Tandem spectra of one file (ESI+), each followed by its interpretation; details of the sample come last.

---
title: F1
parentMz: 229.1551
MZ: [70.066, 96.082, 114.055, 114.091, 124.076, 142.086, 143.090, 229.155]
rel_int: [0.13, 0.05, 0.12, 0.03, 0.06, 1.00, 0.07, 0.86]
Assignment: [M]+ of C11H21N2O3; best candidate, uncertain: Tmap, CC(C(=O)N1CCCC1C(=O)[O-])[N+](C)(C)C. Estimated probability 0.69. It comes off at 21 s.
Ranked candidates: Tmap, CC(C(=O)N1CCCC1C(=O)[O-])[N+](C)(C)C as [M]+ 69% | C[N+](C)(C)CCC(=O)N1CCCC1C(=O)O as [M]+ (in silico) 3% | other 28%

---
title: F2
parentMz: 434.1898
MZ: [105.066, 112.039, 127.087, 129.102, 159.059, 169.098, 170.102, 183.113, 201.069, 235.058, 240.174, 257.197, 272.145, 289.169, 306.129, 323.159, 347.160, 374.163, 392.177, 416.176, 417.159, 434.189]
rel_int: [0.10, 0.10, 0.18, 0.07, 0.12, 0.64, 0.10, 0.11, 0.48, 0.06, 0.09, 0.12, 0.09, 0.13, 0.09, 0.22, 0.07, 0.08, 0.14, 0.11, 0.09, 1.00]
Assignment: Mass differences fit C2H2O to 392.177. Peaks explained: 392.177 C15H30N5O3S2+, 289.169 C12H25N4O2S+, 257.197 C12H25N4O2+, 169.098 C8H13N2O2+, 159.059 C6H11N2OS+, 127.087 C6H11N2O+. C17H32N5O4S2+; most likely C17H31N5O4S2 as [M+H]+. No structure assigned. Estimated probability 0.83. It comes off at 26 s.

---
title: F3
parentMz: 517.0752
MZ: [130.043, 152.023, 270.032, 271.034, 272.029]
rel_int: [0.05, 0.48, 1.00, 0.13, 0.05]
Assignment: Best ion formula, uncertain: C16H20F2N6NaO6S2+. Estimated probability 0.90. It comes off at 33 s.

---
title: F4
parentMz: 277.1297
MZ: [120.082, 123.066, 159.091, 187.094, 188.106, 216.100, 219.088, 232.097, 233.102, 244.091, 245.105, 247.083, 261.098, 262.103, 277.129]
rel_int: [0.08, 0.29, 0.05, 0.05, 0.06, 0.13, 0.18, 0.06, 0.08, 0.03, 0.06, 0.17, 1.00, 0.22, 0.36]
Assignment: Tentatively 3-Desmethyltrimethoprim, COc1cc(Cc2cnc(N)nc2N)cc(O)c1OC or a related isomer (C13H16N4O3, [M+H]+). Estimated probability 0.68. It comes off at 51 s.
Ranked candidates for C13H16N4O3 [M+H]+: 4-Desmethyltrimethoprim, COc1cc(Cc2cnc(N)nc2N)cc(OC)c1O 27% | 3-Desmethyltrimethoprim, COc1cc(Cc2cnc(N)nc2N)cc(O)c1OC 10% | 5-[(2,6-diaminopyrimidin-4-yl)methyl]-2,3-dimethoxyphenol, COc1cc(Cc2cc(=N)[nH]c(=N)[nH]2)cc(O)c1OC (in silico) 3% | other 60%

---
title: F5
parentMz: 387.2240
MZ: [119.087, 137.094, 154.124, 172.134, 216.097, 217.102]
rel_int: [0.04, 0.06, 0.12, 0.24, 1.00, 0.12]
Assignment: Fragments with one fitting formula: 172.134 C9H18NO2+, 154.124 C9H16NO+. It comes off at 57 s.

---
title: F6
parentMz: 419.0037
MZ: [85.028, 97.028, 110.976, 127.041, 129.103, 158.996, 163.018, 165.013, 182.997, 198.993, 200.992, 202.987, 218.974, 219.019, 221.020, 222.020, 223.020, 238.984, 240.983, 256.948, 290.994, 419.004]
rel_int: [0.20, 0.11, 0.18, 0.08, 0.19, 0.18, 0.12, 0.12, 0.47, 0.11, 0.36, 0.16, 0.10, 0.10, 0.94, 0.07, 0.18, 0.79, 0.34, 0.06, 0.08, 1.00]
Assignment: Fragments with one fitting formula: 129.103 C6H13N2O+. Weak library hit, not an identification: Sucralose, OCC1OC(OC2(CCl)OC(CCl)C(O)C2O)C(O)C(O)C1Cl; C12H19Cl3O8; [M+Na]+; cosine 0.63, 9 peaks. It comes off at 150 s.

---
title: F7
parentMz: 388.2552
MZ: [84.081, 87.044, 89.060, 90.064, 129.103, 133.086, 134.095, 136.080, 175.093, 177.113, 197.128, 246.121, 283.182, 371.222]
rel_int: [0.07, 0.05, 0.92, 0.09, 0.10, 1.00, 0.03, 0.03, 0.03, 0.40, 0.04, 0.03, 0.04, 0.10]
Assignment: [M+NH4]+ of C16H34O9, probably Octaethylene glycol, OCCOCCOCCOCCOCCOCCOCCOCCO. Estimated probability 0.88. It comes off at 169 s.
Ranked candidates for C16H34O9 [M+NH4]+: Octaethylene glycol, OCCOCCOCCOCCOCCOCCOCCOCCO 88% | other 12%

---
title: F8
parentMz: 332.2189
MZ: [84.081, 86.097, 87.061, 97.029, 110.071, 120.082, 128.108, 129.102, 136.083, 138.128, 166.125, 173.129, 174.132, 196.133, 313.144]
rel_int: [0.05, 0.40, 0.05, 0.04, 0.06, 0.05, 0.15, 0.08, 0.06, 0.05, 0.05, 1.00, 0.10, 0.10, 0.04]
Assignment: Tentatively Ser-Ile-Leu, CCC(C)C(NC(=O)C(N)CO)C(=O)NC(CC(C)C)C(=O)O or a related isomer (C15H29N3O5, [M+H]+). Estimated probability 0.50. It comes off at 172 s.
Ranked candidates for C15H29N3O5 [M+H]+: Ser-Ile-Ile, CCC(C)C(NC(=O)C(NC(=O)C(N)CO)C(C)CC)C(=O)O 16% | Ser-Ile-Leu, CCC(C)C(NC(=O)C(N)CO)C(=O)NC(CC(C)C)C(=O)O 10% | Ser-Leu-Leu, CC(C)CC(NC(=O)C(CC(C)C)NC(=O)C(N)CO)C(=O)O 4% | Ser-Leu-Ile, CCC(C)C(NC(=O)C(CC(C)C)NC(=O)C(N)CO)C(=O)O 4% | other 66%

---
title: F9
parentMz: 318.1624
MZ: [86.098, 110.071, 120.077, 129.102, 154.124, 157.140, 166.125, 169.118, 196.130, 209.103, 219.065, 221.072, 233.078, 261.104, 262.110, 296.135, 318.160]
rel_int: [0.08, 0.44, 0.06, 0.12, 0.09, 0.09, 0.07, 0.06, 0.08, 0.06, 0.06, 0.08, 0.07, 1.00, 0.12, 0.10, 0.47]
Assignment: Main product ions: 261.104 C14H14FN2O2+, 221.072 C11H10FN2O2+, 129.102 C6H13N2O+. C17H21FN3O2+; most likely C17H20FN3O2 as [M+H]+. No structure assigned. Estimated probability 0.73. It comes off at 173 s.
Ranked candidates for C17H20FN3O2 [M+H]+: CC1COc2c(N3CCN(C)CC3)c(F)cc3c(=O)ccn1c23 48% | other 52%

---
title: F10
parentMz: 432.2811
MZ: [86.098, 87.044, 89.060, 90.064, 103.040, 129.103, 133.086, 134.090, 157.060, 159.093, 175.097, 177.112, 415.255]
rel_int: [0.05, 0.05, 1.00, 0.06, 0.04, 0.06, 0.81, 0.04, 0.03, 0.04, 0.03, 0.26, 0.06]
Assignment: Fragment formulas: 177.112 C8H17O4+, 133.086 C6H13O3+, 89.060 C4H9O2+. [M+NH4]+ of C18H38O10, probably Nonaethylene glycol, OCCOCCOCCOCCOCCOCCOCCOCCOCCO. Likely class: Organooxygen compounds. Estimated probability 0.86. It comes off at 179 s.
Ranked candidates for C18H38O10 [M+NH4]+: Nonaethylene glycol, OCCOCCOCCOCCOCCOCCOCCOCCOCCO 86% | other 14%

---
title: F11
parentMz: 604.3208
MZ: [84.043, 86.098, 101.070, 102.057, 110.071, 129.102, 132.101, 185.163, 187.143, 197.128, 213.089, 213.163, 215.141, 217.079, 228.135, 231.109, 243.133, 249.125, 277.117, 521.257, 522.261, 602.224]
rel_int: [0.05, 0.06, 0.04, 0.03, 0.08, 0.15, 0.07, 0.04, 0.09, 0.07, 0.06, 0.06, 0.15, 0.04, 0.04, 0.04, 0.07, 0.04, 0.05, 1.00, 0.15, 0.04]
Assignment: C26H46N5O11+; most likely C26H45N5O11 as [M+H]+. No structure assigned. A better scan would help confirm this. Estimated probability 0.92. It comes off at 183 s.

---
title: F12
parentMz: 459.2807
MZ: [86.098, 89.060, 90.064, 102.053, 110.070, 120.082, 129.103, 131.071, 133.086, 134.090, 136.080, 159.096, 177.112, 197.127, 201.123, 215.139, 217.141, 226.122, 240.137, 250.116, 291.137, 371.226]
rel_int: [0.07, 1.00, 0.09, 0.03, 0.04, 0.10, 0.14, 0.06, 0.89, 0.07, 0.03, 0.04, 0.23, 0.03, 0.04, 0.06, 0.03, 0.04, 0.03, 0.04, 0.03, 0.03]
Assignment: Fragments with one fitting formula: 129.103 C6H13N2O+, 120.082 C8H10N+, 89.060 C4H9O2+. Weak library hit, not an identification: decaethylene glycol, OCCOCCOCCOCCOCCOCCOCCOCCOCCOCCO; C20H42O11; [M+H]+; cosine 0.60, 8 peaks. It comes off at 185 s.

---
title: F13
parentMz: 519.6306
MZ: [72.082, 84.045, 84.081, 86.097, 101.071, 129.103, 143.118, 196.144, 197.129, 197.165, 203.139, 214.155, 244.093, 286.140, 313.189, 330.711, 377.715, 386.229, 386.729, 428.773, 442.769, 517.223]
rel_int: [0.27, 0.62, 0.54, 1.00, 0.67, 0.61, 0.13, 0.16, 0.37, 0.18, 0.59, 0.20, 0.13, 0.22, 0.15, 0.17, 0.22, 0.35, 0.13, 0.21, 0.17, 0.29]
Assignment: Fragments with one fitting formula: 101.071 C4H9N2O+, 86.097 C5H12N+, 84.045 C4H6NO+. It comes off at 187 s.

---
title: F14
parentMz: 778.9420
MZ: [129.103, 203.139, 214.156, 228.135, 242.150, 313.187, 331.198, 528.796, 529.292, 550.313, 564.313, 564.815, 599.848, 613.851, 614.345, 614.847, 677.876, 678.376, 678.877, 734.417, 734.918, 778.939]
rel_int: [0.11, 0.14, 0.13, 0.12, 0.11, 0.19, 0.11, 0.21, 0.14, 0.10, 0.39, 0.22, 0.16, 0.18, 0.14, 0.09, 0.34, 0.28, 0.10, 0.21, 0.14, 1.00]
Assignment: Fragments with one fitting formula: 129.103 C6H13N2O+. It comes off at 188 s.

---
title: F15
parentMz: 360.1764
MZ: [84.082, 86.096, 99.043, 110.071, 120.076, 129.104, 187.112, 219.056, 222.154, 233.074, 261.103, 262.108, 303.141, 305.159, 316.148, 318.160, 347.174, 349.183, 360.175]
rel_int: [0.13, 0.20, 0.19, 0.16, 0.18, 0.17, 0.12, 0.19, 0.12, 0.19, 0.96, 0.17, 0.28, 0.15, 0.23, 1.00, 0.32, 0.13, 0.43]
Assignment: Fragments with one fitting formula: 86.096 C5H12N+, 84.082 C5H10N+. It comes off at 206 s.

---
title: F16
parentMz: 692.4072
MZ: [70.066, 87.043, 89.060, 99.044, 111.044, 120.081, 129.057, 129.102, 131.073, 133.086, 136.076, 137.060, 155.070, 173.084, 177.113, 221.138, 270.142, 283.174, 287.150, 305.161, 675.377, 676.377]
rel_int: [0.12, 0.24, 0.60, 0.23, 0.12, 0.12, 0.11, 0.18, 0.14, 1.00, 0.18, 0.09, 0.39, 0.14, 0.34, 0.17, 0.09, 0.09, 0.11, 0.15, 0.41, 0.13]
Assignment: Mass differences fit NH3 to 675.377. Assigned ions: 675.377 C30H59O16+, 177.113 C8H17O4+, 155.070 C8H11O3+, 133.086 C6H13O3+, 89.060 C4H9O2+, 87.043 C4H7O2+. C30H62NO16+; most likely C30H58O16 as [M+NH4]+. No structure assigned. Estimated probability 0.87. It comes off at 207 s.
Ranked candidates for C30H58O16 [M+NH4]+: OCCOCCOCCOCCOCCOCCOC1COC2C(OCCOCCOCCOCCOCCOCCO)COC12 (in silico) 8% | O=C(O)CCCCC(=O)OCCOCCOCCOCCOCCOCCOCCOCCOCCOCCOCCOCCO 4% | O=C(CCCCC(=O)OCCOCCOCCOCCOCCOCCO)OCCOCCOCCOCCOCCOCCO (in silico) 3% | other 85%

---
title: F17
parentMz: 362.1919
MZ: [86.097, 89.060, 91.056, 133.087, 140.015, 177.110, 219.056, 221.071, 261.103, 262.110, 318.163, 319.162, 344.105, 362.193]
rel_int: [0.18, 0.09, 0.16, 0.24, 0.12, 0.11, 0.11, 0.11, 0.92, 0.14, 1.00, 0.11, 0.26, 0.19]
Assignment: Fragments with one fitting formula: 133.087 C6H13O3+, 89.060 C4H9O2+, 86.097 C5H12N+. It comes off at 213 s.

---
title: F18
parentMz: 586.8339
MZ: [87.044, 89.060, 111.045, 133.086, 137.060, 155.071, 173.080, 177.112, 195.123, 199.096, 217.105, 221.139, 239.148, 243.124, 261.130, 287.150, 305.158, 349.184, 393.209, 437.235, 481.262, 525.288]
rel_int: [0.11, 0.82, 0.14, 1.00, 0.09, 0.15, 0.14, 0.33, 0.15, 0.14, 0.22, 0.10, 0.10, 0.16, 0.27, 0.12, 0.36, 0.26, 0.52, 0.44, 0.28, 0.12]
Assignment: Fragments with one fitting formula: 155.071 C8H11O3+, 111.045 C6H7O2+, 89.060 C4H9O2+. It comes off at 227 s.

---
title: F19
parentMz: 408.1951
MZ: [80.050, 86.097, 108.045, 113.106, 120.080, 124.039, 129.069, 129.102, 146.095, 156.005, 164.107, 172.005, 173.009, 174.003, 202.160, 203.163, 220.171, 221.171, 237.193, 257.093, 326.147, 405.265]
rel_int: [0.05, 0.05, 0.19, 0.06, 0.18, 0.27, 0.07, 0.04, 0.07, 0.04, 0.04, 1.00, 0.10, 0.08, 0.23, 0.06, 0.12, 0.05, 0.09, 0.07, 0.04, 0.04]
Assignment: Tentatively CC(C)CN(CC(O)C(N)Cc1ccccc1)S(=O)(=O)c1ccc(N)c(O)c1 or a related isomer (C20H29N3O4S, [M+H]+). Estimated probability 0.51. It comes off at 229 s.
Ranked candidates for C20H29N3O4S [M+H]+: CC(C)CN(CC(O)C(N)Cc1ccccc1)S(=O)(=O)c1ccc(N)c(O)c1 36% | CC(C)CN(CC(O)C(N)Cc1ccccc1)S(=O)(=O)c1ccc(O)c(N)c1 11% | CC(C)CN(CC(O)C(N)Cc1ccccc1)S(=O)(=O)c1ccc(NO)cc1 4% | other 49%

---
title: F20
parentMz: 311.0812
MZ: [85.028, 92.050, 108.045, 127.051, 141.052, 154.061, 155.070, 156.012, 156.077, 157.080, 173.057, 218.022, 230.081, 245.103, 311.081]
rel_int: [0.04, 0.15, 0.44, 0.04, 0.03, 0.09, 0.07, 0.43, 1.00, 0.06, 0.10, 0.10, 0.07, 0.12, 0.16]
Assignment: [M+H]+ of C12H14N4O4S, probably Sulfadimethoxine, COc1cc(NS(=O)(=O)c2ccc(N)cc2)nc(OC)n1. Likely class: Benzene and substituted derivatives. Estimated probability 0.79. It comes off at 230 s.
Ranked candidates for C12H14N4O4S [M+H]+: Sulfadimethoxine, COc1cc(NS(=O)(=O)c2ccc(N)cc2)nc(OC)n1 79% | sulphamoprine, COc1cc(OC)nc(NS(=O)(=O)c2ccc(N)cc2)n1 9% | Sulfadoxine, COc1ncnc(NS(=O)(=O)c2ccc(N)cc2)c1OC 5% | other 7%

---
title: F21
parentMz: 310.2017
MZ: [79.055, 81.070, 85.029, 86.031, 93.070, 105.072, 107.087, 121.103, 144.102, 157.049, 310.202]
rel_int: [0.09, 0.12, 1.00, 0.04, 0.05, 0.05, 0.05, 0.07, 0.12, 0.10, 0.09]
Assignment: A weak lead: CAR 10:3, C17H27NO4, [M+H]+. Estimated probability 0.62. It comes off at 234 s.

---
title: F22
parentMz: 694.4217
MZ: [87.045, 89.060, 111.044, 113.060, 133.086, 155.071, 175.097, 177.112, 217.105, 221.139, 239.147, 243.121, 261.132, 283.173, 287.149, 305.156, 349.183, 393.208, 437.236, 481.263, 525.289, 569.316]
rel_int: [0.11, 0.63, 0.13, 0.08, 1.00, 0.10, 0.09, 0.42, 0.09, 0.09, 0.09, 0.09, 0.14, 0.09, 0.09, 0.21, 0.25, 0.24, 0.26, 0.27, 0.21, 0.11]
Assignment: Fragments with one fitting formula: 89.060 C4H9O2+, 87.045 C4H7O2+. It comes off at 238 s.

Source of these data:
Organism: Homo sapiens
Mass spectrometer: maXis
Preparation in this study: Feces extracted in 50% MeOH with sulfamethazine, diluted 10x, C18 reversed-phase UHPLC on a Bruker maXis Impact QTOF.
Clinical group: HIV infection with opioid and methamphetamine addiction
Material: feces
Treatment: with buffer
Extract: 50% methanol
Method: C18 RP-UHPLC, Bruker maXis Impact
Project: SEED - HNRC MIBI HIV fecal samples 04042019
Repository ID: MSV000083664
